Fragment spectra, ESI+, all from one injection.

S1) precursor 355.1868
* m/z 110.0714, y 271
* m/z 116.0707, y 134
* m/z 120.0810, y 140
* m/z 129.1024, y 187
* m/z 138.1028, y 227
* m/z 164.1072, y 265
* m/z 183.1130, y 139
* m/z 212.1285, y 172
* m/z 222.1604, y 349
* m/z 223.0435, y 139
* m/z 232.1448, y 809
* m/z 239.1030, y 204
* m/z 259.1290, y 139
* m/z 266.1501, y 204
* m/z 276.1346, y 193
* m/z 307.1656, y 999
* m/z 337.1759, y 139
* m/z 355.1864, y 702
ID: Best ion formula, uncertain: C17H27N2O6+. This scan alone may not settle the call. Eluted at 1.4 min.
Fragment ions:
116.0707 C5H10NO2+
164.1072 C10H14NO+
183.1130 C9H15N2O2+
212.1285 C11H18NO3+
239.1030 C11H15N2O4+
259.1290 C11H19N2O5+
307.1656 C16H23N2O4+
337.1759 C17H25N2O5+
355.1864 C17H27N2O6+ precursor

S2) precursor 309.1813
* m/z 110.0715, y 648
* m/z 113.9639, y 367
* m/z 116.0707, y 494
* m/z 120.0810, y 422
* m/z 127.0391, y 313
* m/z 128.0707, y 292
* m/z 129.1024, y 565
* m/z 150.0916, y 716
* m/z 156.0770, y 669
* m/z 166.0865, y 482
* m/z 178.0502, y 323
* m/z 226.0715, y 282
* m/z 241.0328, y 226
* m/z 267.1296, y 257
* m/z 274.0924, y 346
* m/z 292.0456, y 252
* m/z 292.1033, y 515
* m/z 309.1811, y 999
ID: Best ion formula, uncertain: C16H25N2O4+. Eluted at 1.4 min.
Fragment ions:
116.0707 C5H10NO2+
127.0391 C6H7O3+
128.0707 C6H10NO2+
150.0916 C9H12NO+
166.0865 C9H12NO2+
178.0502 C9H8NO3+
309.1811 C16H25N2O4+ precursor

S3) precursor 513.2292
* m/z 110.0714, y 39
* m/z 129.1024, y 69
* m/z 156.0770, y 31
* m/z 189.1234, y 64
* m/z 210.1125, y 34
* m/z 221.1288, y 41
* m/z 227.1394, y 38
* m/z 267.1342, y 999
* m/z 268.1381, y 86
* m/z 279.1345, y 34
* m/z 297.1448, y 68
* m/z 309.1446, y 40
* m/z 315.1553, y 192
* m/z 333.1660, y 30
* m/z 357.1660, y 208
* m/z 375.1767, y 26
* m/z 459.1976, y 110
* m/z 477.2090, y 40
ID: Losses from the precursor: 3 H2O to 459.1976. No formula scored well. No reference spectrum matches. Eluted at 1.4 min.

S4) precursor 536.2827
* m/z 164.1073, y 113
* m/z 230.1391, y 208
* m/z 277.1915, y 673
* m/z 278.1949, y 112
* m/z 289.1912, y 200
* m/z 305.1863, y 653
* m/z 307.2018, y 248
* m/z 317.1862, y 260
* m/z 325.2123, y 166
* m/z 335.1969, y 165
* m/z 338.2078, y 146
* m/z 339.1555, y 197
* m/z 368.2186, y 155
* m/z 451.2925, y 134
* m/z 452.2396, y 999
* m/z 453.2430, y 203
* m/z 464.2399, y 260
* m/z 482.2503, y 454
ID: Losses from the precursor: 3 H2O to 482.2503. Fragments with one fitting formula: 164.1073 C10H14NO+. No formula scored well. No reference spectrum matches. Eluted at 1.5 min.

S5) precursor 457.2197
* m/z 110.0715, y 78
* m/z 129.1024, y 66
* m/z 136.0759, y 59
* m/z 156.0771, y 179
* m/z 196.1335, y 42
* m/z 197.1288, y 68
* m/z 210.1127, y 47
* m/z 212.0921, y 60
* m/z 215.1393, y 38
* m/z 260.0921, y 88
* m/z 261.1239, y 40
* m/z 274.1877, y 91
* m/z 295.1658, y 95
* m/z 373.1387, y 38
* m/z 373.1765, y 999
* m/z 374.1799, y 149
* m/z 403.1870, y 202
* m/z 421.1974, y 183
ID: Likely formula C21H32N2O9 ([M+H]+, ion C21H33N2O9+). This scan alone may not settle the call. Eluted at 1.5 min.
Fragment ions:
136.0759 C8H10NO+
196.1335 C11H18NO2+
197.1288 C10H17N2O2+
210.1127 C11H16NO3+
212.0921 C10H14NO4+
295.1658 C15H23N2O4+
373.1765 C20H25N2O5+
403.1870 C21H27N2O6+
421.1974 C21H29N2O7+

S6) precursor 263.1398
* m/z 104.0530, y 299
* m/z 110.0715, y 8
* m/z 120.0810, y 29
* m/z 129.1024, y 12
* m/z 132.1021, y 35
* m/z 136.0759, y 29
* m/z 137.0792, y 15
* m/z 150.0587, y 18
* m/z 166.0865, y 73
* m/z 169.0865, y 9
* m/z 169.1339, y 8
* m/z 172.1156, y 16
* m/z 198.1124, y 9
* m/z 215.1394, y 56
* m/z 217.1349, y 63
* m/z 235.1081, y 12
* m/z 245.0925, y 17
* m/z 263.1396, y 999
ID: Best ion formula, uncertain: C14H19N2O3+. This scan alone may not settle the call. Eluted at 1.5 min.

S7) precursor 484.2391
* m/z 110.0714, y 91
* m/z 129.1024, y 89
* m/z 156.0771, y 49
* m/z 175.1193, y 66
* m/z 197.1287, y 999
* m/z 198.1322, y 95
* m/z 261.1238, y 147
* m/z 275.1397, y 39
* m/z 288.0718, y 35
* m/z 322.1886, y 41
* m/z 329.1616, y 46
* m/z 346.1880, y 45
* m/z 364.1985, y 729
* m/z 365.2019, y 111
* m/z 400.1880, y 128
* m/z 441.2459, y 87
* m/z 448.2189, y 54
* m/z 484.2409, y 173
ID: Best ion formula, uncertain: C21H34N5O8+. This scan alone may not settle the call. Eluted at 1.5 min.
Fragment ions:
110.0714 C5H8N3+
156.0771 C6H10N3O2+
175.1193 C6H15N4O2+
197.1287 C10H17N2O2+
261.1238 C14H17N2O3+
322.1886 C15H24N5O3+
346.1880 C17H24N5O3+
364.1985 C17H26N5O4+
448.2189 C21H30N5O6+
484.2409 C21H34N5O8+ precursor

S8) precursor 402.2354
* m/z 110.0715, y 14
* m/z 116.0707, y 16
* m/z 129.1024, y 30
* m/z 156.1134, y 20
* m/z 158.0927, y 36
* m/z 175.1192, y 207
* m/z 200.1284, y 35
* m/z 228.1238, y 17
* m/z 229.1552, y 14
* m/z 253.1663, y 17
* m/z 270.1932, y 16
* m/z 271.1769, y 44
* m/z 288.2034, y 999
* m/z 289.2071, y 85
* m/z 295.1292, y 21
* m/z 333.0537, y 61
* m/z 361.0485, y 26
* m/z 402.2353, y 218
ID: Best ion formula, uncertain: C17H32N5O6+. This scan alone may not settle the call. Eluted at 1.5 min.
Fragment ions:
175.1192 C6H15N4O2+
271.1769 C12H23N4O3+
288.2034 C12H26N5O3+
402.2353 C17H32N5O6+ precursor

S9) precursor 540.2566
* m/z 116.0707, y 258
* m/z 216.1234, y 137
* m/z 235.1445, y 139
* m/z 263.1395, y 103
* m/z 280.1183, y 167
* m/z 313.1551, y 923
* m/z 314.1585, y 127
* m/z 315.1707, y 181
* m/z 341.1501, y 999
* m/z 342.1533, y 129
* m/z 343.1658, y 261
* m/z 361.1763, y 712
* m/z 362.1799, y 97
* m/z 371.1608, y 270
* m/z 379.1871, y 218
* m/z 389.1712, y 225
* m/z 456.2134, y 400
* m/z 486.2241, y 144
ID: Likely formula C25H37N3O10 ([M+H]+, ion C25H38N3O10+). Eluted at 1.6 min.
Fragment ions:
116.0707 C5H10NO2+
216.1234 C10H18NO4+
235.1445 C13H19N2O2+
263.1395 C14H19N2O3+
280.1183 C14H18NO5+
313.1551 C18H21N2O3+
315.1707 C18H23N2O3+
343.1658 C19H23N2O4+
361.1763 C19H25N2O5+
379.1871 C19H27N2O6+
389.1712 C20H25N2O6+
456.2134 C24H30N3O6+
486.2241 C25H32N3O7+

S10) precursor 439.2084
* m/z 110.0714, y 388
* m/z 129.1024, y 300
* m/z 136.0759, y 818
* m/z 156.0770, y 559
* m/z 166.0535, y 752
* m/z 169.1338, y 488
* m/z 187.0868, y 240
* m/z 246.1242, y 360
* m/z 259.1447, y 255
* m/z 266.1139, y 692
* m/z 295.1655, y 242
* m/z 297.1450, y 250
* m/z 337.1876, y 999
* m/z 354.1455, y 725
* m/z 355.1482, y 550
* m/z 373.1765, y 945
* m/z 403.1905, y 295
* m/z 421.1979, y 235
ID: Best ion formula, uncertain: C21H31N2O8+. This ion alone may not settle the call. Eluted at 1.6 min.
Fragment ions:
136.0759 C8H10NO+
166.0535 C11H6N2+•
169.1338 C9H17N2O+
187.0868 C11H11N2O+
259.1447 C15H19N2O2+
295.1655 C15H23N2O4+
297.1450 C14H21N2O5+
337.1876 C18H27NO5+•
373.1765 C20H25N2O5+
421.1979 C21H29N2O7+

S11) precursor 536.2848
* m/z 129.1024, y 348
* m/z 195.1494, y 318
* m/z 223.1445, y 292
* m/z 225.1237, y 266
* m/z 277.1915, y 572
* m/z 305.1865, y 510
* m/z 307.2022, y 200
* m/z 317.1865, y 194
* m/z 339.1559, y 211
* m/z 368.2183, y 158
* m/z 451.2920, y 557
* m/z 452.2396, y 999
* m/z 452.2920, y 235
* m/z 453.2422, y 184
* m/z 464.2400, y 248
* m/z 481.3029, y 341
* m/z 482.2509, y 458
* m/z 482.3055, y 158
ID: No formula scored well. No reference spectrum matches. Eluted at 1.6 min.

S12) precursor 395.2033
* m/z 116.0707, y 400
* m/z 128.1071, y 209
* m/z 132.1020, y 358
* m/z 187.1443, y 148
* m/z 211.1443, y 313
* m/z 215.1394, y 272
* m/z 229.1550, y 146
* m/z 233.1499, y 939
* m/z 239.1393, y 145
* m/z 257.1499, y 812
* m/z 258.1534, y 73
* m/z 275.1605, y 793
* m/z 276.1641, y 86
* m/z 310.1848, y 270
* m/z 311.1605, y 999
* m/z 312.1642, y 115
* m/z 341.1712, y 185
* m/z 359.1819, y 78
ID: Best ion formula, uncertain: C16H31N2O9+. Eluted at 1.6 min.
Fragment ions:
116.0707 C5H10NO2+
128.1071 C7H14NO+
132.1020 C6H14NO2+
187.1443 C9H19N2O2+
211.1443 C11H19N2O2+
215.1394 C10H19N2O3+
229.1550 C11H21N2O3+
233.1499 C10H21N2O4+
257.1499 C12H21N2O4+
275.1605 C12H23N2O5+
311.1605 C15H23N2O5+
341.1712 C16H25N2O6+
359.1819 C16H27N2O7+

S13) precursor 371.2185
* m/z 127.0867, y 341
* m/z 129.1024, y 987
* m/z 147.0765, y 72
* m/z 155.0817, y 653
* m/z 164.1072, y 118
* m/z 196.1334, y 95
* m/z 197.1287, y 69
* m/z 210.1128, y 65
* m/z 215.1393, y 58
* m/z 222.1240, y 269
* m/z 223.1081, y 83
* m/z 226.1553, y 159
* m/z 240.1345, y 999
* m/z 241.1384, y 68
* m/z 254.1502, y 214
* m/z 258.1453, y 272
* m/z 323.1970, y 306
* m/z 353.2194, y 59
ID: Fragments with one fitting formula: 164.1072 C10H14NO+, 155.0817 C7H11N2O2+, 147.0765 C5H11N2O3+, 127.0867 C6H11N2O+. No formula scored well. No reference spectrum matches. Eluted at 1.6 min.

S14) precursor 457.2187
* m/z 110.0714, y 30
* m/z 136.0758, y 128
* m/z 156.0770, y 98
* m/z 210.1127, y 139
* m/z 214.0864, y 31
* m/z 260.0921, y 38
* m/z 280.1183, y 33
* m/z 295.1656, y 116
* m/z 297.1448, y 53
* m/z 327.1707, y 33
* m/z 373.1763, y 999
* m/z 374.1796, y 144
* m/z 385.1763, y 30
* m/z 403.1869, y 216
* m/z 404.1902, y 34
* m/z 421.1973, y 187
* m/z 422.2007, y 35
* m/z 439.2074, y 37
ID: Likely formula C21H32N2O9 ([M+H]+, ion C21H33N2O9+). This scan alone may not settle the call. Eluted at 1.6 min.
Fragment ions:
136.0758 C8H10NO+
210.1127 C11H16NO3+
295.1656 C15H23N2O4+
297.1448 C14H21N2O5+
373.1763 C20H25N2O5+
403.1869 C21H27N2O6+
421.1973 C21H29N2O7+

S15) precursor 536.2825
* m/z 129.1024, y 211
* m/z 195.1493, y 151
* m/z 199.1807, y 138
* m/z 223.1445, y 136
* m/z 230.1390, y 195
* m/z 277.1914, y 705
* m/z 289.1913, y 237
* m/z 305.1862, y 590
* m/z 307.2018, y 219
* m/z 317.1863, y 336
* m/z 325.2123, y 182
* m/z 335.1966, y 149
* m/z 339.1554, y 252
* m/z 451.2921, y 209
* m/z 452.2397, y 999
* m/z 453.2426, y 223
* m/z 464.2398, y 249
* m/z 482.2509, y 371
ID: Losses from the precursor: 3 H2O to 482.2509. No formula scored well. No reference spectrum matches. Eluted at 1.6 min.

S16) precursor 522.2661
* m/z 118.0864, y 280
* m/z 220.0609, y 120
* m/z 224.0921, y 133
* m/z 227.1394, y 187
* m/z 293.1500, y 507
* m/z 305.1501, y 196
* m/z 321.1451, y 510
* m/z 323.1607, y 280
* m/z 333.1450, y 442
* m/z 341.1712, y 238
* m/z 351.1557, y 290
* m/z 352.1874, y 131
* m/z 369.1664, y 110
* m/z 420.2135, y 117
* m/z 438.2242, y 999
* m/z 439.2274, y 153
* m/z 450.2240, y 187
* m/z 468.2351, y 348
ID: Losses from the precursor: 3 H2O to 468.2351. Fragments with one fitting formula: 118.0864 C5H12NO2+. No formula scored well. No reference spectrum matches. Eluted at 1.6 min.

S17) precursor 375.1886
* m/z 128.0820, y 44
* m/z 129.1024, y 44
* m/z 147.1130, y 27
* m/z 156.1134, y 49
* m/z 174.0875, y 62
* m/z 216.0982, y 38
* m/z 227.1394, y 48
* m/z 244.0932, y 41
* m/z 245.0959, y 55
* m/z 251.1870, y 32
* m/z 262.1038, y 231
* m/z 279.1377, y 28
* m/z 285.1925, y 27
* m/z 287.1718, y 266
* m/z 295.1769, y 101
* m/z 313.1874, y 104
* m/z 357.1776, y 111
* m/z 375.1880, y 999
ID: Best ion formula, uncertain: C15H27N4O7+. Eluted at 1.6 min.
Fragment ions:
128.0820 C5H10N3O+
147.1130 C6H15N2O2+
156.1134 C7H14N3O+
174.0875 C6H12N3O3+
216.0982 C8H14N3O4+
227.1394 C11H19N2O3+
244.0932 C9H14N3O5+
251.1870 C13H23N4O+
262.1038 C9H16N3O6+
285.1925 C13H25N4O3+
287.1718 C12H23N4O4+
295.1769 C14H23N4O3+
313.1874 C14H25N4O4+
357.1776 C15H25N4O6+
375.1880 C15H27N4O7+ precursor

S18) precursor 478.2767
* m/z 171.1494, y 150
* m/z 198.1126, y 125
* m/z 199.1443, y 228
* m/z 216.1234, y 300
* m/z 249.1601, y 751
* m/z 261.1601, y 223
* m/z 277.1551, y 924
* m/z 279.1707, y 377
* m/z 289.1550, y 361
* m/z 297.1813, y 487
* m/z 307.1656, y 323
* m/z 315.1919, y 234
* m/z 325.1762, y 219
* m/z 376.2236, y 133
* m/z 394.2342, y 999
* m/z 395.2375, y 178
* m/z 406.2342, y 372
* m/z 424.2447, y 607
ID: Likely formula C21H39N3O9 ([M+H]+, ion C21H40N3O9+). Eluted at 1.7 min.
Ranked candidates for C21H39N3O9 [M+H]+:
0.12 CC(C)C(NC(=O)C(NC(=O)C(NCC(=O)C(O)C(O)C(O)CO)C(C)C)C(C)C)C(=O)O (in silico)
0.88 something else
Fragment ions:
171.1494 C9H19N2O+
198.1126 C10H16NO3+
199.1443 C10H19N2O2+
216.1234 C10H18NO4+
249.1601 C14H21N2O2+
261.1601 C15H21N2O2+
297.1813 C15H25N2O4+
315.1919 C15H27N2O5+
376.2236 C20H30N3O4+
394.2342 C20H32N3O5+
406.2342 C21H32N3O5+
424.2447 C21H34N3O6+

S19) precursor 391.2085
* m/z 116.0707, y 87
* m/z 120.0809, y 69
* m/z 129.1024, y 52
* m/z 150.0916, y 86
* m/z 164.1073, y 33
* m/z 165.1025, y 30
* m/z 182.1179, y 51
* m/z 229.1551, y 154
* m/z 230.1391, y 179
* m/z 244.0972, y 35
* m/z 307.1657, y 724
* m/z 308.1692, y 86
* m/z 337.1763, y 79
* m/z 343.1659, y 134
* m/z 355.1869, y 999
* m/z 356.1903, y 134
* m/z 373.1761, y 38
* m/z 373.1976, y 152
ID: Best ion formula, uncertain: C17H31N2O8+. Eluted at 1.7 min.
Fragment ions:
116.0707 C5H10NO2+
150.0916 C9H12NO+
182.1179 C10H16NO2+
229.1551 C11H21N2O3+
230.1391 C11H20NO4+
307.1657 C16H23N2O4+
337.1763 C17H25N2O5+
355.1869 C17H27N2O6+
373.1976 C17H29N2O7+

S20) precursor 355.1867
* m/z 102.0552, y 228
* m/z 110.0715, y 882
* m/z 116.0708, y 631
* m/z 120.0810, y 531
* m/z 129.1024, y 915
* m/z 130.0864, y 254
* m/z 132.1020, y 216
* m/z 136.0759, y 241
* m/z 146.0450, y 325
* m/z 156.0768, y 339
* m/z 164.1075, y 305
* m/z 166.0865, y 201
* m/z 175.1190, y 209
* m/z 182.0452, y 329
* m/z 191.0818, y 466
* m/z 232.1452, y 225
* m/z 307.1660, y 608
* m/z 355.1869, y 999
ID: Best ion formula, uncertain: C17H27N2O6+. This scan alone may not settle the call. Eluted at 1.7 min.
Fragment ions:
102.0552 C4H8NO2+
116.0708 C5H10NO2+
130.0864 C6H12NO2+
132.1020 C6H14NO2+
136.0759 C8H10NO+
146.0450 C5H8NO4+
164.1075 C10H14NO+
166.0865 C9H12NO2+
182.0452 C8H8NO4+
191.0818 C10H11N2O2+
232.1452 C15H20O2+•
307.1660 C16H23N2O4+
355.1869 C17H27N2O6+ precursor

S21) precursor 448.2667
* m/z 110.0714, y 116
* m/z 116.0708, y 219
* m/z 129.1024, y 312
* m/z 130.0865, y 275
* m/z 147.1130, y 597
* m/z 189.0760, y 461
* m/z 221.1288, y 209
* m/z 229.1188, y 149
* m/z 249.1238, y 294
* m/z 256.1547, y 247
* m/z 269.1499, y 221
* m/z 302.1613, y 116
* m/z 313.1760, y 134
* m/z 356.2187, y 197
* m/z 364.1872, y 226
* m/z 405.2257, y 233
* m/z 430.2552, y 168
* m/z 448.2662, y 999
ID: Losses from the precursor: H2O to 430.2552. Fragments with one fitting formula: 147.1130 C6H15N2O2+, 130.0865 C6H12NO2+, 116.0708 C5H10NO2+, 110.0714 C5H8N3+. Commonly read as 110.0714 (histidine immonium), though other structures fit. Tentative formulas, best first: C21H34N7O4+ 0.14. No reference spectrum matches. Eluted at 1.7 min.

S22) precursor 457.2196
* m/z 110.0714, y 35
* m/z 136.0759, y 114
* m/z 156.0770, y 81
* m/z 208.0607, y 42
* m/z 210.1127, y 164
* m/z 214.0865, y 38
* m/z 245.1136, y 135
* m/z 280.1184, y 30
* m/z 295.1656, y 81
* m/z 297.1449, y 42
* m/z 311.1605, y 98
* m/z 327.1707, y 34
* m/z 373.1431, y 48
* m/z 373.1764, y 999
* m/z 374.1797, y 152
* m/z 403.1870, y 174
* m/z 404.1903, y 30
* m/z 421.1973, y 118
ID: Losses from the precursor: 3 H2O to 403.1870. Tentative formulas, best first: C22H29N6O5+ 0.56. If right, neutral C22H28N6O5, [M+H]+. If C22H29N6O5+: assigned ions: 421.1973 C22H25N6O3+, 403.1870 C22H23N6O2+, 295.1656 C15H23N2O4+, 245.1136 C10H17N2O5+, 210.1127 C11H16NO3+, 208.0607 C10H10NO4+, 156.0770 C6H10N3O2+, 136.0759 C8H10NO+. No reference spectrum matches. Eluted at 1.7 min.

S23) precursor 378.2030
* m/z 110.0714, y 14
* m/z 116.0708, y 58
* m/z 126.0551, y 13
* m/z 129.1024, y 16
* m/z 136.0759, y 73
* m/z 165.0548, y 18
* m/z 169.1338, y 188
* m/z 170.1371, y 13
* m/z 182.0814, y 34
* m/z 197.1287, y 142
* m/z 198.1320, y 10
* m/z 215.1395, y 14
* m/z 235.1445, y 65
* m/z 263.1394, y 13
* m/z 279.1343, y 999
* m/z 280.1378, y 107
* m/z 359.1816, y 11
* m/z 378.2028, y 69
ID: Tentatively Val-Pro-Tyr, CC(C)C(N)C(=O)N1CCCC1C(=O)NC(Cc1ccc(O)cc1)C(=O)O or a related isomer (C19H27N3O5, [M+H]+). Eluted at 1.7 min.
Ranked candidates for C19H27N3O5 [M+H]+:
0.63 Val-Pro-Tyr, CC(C)C(N)C(=O)N1CCCC1C(=O)NC(Cc1ccc(O)cc1)C(=O)O
0.37 something else
Fragment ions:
116.0708 C5H10NO2+
136.0759 C8H10NO+
169.1338 C9H17N2O+
197.1287 C10H17N2O2+
235.1445 C13H19N2O2+
279.1343 C14H19N2O4+
378.2028 C19H28N3O5+ precursor

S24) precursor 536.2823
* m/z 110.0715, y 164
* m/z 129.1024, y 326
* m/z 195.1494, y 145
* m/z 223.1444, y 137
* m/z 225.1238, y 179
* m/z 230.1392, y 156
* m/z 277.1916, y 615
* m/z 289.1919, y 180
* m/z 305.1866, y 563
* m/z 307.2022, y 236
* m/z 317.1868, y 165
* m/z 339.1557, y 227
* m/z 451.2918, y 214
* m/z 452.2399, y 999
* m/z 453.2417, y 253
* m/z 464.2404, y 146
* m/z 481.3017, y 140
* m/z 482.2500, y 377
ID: Losses from the precursor: 3 H2O to 482.2500. Fragments with one fitting formula: 110.0715 C5H8N3+. Commonly read as 110.0715 (histidine immonium), though other structures fit. No formula scored well. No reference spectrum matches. Eluted at 1.7 min.

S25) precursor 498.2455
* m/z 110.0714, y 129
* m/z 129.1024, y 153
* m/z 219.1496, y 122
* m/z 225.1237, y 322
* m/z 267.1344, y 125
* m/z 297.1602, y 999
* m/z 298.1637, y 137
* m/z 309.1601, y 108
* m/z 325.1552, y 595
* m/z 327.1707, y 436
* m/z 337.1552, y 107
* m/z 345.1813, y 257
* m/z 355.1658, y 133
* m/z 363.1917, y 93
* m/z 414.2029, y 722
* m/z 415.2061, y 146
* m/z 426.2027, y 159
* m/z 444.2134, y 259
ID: Losses from the precursor: 3 H2O to 444.2134. Fragments with one fitting formula: 110.0714 C5H8N3+. Tentative formulas, best first: C24H32N7O5+ 0.12. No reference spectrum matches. Eluted at 1.7 min.

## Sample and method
MS platform: Q Exactive
Method: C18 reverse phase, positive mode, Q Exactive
Run type: medium control
Extract: methanol-water (1:1)
Project: Populus trees 153 microbial isolates
Tags: Populus tree, Plant-microbiome
